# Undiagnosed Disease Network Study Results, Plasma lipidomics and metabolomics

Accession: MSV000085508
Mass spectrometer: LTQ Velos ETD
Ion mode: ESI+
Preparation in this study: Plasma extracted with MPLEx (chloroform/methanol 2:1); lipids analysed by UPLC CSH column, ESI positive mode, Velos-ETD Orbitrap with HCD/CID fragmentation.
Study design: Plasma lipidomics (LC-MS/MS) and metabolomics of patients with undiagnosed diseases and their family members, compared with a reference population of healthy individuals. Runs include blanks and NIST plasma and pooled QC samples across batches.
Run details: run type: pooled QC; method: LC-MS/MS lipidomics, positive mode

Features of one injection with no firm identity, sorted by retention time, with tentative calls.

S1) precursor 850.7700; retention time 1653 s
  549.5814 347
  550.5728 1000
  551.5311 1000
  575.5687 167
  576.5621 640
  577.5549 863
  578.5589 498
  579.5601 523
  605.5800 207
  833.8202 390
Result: Best ion formula, uncertain: C53H102NO6+. What was isolated is the M+2 isotope of that ion.

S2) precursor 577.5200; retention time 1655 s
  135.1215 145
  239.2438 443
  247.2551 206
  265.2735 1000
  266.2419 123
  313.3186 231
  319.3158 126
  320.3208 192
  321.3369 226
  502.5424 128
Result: Composition C37H69O4+; not identified further. A better scan would help confirm this.

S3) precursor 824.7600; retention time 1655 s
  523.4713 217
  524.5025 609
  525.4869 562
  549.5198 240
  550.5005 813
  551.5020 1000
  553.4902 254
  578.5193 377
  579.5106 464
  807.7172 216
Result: Best ion formula, uncertain: C51H100NO6+. What was isolated is the M+2 isotope of that ion.

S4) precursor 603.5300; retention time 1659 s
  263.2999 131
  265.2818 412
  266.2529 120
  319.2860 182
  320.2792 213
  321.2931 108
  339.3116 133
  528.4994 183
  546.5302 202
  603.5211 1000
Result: Losses from the precursor: C2H5NO2 to 528.4994.

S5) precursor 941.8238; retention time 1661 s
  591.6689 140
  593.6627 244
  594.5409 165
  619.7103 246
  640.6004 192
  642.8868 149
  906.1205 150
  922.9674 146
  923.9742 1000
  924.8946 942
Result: Composition C59H109N2O6+; not identified further. This ion alone may not settle the call.

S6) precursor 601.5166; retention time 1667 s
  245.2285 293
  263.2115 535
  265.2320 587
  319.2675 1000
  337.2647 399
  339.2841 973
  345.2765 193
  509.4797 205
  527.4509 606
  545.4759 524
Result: Best ion formula, uncertain: C39H69O4+.

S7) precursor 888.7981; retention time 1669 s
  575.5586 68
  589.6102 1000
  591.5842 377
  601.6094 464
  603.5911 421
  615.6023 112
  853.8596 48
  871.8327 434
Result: Composition C56H106NO6+; not identified further. A better scan would help confirm this.

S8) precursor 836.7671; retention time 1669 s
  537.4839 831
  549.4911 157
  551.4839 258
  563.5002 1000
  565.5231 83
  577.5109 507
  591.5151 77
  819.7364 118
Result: Best ion formula, uncertain: C52H102NO6+. A better scan would help confirm this.

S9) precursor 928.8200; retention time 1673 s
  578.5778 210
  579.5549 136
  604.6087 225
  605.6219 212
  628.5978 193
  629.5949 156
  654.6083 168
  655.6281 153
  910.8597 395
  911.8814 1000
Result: Best ion formula, uncertain: C59H108NO6+. What was isolated is the M+2 isotope of that ion.

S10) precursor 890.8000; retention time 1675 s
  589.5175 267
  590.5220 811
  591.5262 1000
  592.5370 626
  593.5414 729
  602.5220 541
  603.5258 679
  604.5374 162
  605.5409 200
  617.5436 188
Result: Unknown.

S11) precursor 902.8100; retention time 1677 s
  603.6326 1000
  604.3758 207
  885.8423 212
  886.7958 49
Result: Best ion formula, uncertain: C57H108NO6+. A better scan would help confirm this.

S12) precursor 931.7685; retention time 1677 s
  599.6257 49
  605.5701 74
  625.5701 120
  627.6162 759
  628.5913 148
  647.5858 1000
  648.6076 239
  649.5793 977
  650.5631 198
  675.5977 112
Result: Composition C59H104NaO6+; not identified further. A better scan would help confirm this.

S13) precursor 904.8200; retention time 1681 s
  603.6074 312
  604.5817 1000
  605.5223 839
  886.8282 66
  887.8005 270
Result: Best ion formula, uncertain: C57H108NO6+. What was isolated is the M+2 isotope of that ion.

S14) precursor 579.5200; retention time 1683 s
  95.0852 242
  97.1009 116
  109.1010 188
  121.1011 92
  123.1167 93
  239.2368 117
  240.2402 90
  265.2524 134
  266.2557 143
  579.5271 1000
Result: By mass alone: 123.1167 C9H15+, 121.1011 C9H13+, 109.1010 C8H13+, 97.1009 C7H13+, 95.0852 C7H11+.

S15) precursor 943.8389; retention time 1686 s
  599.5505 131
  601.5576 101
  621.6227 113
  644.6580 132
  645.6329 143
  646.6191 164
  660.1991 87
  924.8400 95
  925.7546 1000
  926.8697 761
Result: Composition C59H111N2O6+; not identified further. This ion alone may not settle the call. Some main peaks are unassigned, so the spectrum may be mixed.

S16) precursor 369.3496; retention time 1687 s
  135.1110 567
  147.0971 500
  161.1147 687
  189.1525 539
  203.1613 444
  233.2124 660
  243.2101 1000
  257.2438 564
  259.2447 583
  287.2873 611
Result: Best ion formula, uncertain: C27H45+. A better scan would help confirm this. Some main peaks are unassigned, so the spectrum may be mixed.

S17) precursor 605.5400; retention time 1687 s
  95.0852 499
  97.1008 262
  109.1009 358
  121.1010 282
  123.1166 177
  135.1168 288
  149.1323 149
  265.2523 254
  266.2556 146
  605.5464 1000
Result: By mass alone: 149.1323 C11H17+, 135.1168 C10H15+, 123.1166 C9H15+, 121.1010 C9H13+, 109.1009 C8H13+, 97.1008 C7H13+, 95.0852 C7H11+. Tentative formulas, best first: C39H74O2P+, score 0.12.

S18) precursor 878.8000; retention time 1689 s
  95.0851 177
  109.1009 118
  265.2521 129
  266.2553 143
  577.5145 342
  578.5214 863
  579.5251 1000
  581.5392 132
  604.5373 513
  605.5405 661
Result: By mass alone: 109.1009 C8H13+, 95.0851 C7H11+.

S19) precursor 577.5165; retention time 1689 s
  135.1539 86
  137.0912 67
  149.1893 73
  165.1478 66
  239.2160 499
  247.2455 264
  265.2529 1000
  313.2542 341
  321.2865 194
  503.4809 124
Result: Best ion formula, uncertain: C37H69O4+.

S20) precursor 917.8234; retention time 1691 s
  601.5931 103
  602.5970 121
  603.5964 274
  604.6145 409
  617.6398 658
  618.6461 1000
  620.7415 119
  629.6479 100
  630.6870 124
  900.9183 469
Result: Best ion formula, uncertain: C57H109N2O6+. A better scan would help confirm this.

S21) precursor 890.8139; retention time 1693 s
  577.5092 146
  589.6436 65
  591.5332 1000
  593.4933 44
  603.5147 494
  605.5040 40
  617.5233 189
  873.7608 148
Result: Best ion formula, uncertain: C56H108NO6+.
Peak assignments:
- 591.5332 C38H71O4+

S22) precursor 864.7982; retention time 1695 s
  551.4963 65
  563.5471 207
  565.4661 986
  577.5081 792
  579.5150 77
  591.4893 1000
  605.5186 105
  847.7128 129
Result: Best ion formula, uncertain: C54H106NO6+.

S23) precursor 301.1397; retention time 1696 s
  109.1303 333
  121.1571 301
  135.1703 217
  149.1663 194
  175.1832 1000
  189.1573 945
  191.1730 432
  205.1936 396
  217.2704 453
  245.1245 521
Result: Composition C16H22NaO4+; not identified further. A better scan would help confirm this.

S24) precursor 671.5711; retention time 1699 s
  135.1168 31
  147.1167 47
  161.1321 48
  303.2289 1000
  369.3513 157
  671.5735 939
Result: Tentatively the lipid CE 18:2 (C45H76O2, [M+Na]+).
Peak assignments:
- 147.1167 C11H15+
- 161.1321 C12H17+
- 303.2289 C18H32NaO2+
- 369.3513 C27H45+
- 671.5735 C45H76NaO2+ precursor

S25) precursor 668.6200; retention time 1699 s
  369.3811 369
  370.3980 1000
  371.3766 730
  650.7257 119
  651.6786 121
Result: Best ion formula, uncertain: C41H82NO5+. A better scan would help confirm this. Some main peaks are unassigned, so the spectrum may be mixed.

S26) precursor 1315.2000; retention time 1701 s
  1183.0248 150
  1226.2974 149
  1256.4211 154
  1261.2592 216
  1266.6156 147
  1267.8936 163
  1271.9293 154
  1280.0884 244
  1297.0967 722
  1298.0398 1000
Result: Composition C90H156NO4+; not identified further. This ion alone may not settle the call.

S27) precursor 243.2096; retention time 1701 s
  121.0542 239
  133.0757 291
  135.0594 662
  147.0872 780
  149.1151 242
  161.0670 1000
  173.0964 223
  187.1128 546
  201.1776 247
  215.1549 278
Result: Composition C18H27+; not identified further. A better scan would help confirm this. Some main peaks are unassigned, so the spectrum may be mixed.

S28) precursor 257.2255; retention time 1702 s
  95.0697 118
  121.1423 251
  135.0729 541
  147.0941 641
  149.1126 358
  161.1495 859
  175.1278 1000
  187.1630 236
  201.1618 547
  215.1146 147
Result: Composition C19H29+; not identified further. A better scan would help confirm this. Some main peaks are unassigned, so the spectrum may be mixed.

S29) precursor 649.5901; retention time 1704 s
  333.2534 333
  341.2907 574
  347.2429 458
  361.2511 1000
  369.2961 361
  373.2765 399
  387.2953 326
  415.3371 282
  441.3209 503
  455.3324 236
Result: Best ion formula, uncertain: C45H77O2+. A better scan would help confirm this. Some main peaks are unassigned, so the spectrum may be mixed.

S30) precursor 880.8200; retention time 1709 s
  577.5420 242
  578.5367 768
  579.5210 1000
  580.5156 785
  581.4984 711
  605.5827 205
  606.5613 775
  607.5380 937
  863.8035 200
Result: Best ion formula, uncertain: C55H108NO6+. What was isolated is the M+2 isotope of that ion.
